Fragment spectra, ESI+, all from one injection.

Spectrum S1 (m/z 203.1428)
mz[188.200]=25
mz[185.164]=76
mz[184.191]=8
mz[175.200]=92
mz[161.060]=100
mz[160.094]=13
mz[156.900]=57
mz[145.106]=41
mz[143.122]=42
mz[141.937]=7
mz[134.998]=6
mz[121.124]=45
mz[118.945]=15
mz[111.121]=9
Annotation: Ion formula probably C14H19O+. Possibly formed in the source. Much of the strong signal is not assigned to this ion. Eluted at 14.1 min.

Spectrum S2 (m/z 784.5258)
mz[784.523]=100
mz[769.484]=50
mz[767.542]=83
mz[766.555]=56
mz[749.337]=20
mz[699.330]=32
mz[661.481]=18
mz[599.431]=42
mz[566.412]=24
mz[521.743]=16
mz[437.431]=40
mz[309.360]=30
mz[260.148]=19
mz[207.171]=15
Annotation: Ion formula probably C48H70N3O6+. This ion alone may not settle the call. Eluted at 14.1 min.

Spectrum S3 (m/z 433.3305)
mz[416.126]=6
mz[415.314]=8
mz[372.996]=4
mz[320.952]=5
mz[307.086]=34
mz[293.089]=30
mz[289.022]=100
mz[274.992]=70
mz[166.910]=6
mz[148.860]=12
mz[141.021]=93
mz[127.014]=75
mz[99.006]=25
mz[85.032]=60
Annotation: Ion formula probably C27H45O4+. This scan alone may not settle the call. Much of the strong signal is not assigned to this ion. Eluted at 14.3 min.

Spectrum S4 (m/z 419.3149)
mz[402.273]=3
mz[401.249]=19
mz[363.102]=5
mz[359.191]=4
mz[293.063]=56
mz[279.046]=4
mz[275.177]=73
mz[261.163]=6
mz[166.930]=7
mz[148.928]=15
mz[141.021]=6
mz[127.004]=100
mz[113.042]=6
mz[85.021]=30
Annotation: Ion formula C26H43O4+; adduct and structure open. This scan alone may not settle the call. Much of the strong signal is not assigned to this ion. Eluted at 13.1 min.

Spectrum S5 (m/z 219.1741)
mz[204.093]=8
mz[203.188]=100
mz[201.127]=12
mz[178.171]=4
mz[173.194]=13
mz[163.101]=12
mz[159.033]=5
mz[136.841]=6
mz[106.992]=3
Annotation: Ion formula probably C15H23O+. This scan alone may not settle the call. Much of the strong signal is not assigned to this ion. Eluted at 14.2 min.

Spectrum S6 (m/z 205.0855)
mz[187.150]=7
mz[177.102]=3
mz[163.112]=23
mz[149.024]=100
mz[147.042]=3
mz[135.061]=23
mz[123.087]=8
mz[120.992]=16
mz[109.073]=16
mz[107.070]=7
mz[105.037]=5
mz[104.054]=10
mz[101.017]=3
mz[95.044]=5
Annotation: Ion formula C12H13O3+; adduct and structure open. Possibly formed in the source. Eluted at 13.8 min.

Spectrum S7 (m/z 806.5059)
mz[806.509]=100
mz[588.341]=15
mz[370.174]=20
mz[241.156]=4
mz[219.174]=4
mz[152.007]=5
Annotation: [M+Na]+ of C48H69N3O6; a weak lead is CC(C)Cc1cc(Cn2c(=O)n(Cc3cc(CC(C)C)c(O)c(C(C)(C)C)c3)c(=O)n(Cc3cc(CC(C)C)c(O)c(C(C)(C)C)c3)c2=O)cc(C(C)(C)C)c1O or something close to it. Eluted at 14.1 min.
Assigned peaks: 152.007: C3H3N3NaO3+ | 219.174: C15H23O+ | 241.156: C15H22NaO+ | 370.174: C18H25N3NaO4+ | 806.509: precursor
Possible structures for C48H69N3O6 [M+Na]+ (probability): Irganox 3114, CC(C)(C)c1cc(Cn2c(=O)n(Cc3cc(C(C)(C)C)c(O)c(C(C)(C)C)c3)c(=O)n(Cc3cc(C(C)(C)C)c(O)c(C(C)(C)C)c3)c2=O)cc(C(C)(C)C)c1O 0.30 | CC(C)Cc1cc(Cn2c(=O)n(Cc3cc(CC(C)C)c(O)c(C(C)(C)C)c3)c(=O)n(Cc3cc(CC(C)C)c(O)c(C(C)(C)C)c3)c2=O)cc(C(C)(C)C)c1O 0.03 | something else 0.67

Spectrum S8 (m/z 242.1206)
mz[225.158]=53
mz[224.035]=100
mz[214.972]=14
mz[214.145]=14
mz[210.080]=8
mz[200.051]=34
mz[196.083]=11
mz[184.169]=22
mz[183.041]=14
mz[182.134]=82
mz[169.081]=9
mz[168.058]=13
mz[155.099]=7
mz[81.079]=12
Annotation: Ion formula probably C12H20NO2S+. This scan alone may not settle the call. Much of the strong signal is not assigned to this ion. Eluted at 13.2 min.

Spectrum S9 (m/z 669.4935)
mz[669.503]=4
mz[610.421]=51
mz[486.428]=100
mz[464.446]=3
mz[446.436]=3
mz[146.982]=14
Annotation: A weak lead: SM 30:1;O2, C35H71N2O6P, [M+Na]+. Eluted at 13.5 min.
Assigned peaks: 146.982: C2H5NaO4P+ | 486.428: C30H57NNaO2+ (loss of C5H14NO4P) | 610.421: C32H62NNaO6P+ (loss of C3H9N)

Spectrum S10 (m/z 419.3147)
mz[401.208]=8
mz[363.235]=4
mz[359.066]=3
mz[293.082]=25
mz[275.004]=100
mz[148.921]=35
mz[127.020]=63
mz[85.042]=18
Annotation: Ion formula C26H43O4+; adduct and structure open. This scan alone may not settle the call. Much of the strong signal is not assigned to this ion. Eluted at 13.9 min.

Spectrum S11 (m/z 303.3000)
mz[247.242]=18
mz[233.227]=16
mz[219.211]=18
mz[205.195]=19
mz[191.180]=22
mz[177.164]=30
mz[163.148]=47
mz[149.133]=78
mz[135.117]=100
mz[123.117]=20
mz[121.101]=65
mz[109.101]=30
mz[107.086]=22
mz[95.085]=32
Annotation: By mass alone: 95.085 C7H11+. Candidate ion formulas, none certain: C17H39N2O2+ 0.22. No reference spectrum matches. Eluted at 13.8 min.

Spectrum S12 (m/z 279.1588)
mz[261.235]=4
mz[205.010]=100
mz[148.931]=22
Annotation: Ion formula probably C16H23O4+. Much of the strong signal is not assigned to this ion. Eluted at 14.0 min.

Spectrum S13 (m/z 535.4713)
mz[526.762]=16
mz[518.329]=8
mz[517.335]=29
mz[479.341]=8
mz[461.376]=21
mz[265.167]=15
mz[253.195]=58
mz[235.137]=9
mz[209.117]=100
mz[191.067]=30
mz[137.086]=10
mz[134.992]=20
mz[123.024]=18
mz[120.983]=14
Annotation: Ion formula probably C34H63O4+. Eluted at 13.7 min.

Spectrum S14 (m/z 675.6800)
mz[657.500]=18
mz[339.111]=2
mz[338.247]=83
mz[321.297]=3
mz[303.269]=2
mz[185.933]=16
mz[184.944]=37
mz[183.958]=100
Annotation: Likely inorganic or metal-containing ion. Eluted at 13.9 min.

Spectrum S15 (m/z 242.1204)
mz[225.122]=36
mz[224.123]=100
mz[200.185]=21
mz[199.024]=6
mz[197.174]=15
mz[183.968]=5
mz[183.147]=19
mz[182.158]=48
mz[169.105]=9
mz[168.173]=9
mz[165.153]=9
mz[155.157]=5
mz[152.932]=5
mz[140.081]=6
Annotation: Ion formula probably C12H20NO2S+. This scan alone may not settle the call. Much of the strong signal is not assigned to this ion. Eluted at 13.6 min.

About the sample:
Organism or sample type: Homo sapiens
MS platform: LTQ Velos ETD
Preparation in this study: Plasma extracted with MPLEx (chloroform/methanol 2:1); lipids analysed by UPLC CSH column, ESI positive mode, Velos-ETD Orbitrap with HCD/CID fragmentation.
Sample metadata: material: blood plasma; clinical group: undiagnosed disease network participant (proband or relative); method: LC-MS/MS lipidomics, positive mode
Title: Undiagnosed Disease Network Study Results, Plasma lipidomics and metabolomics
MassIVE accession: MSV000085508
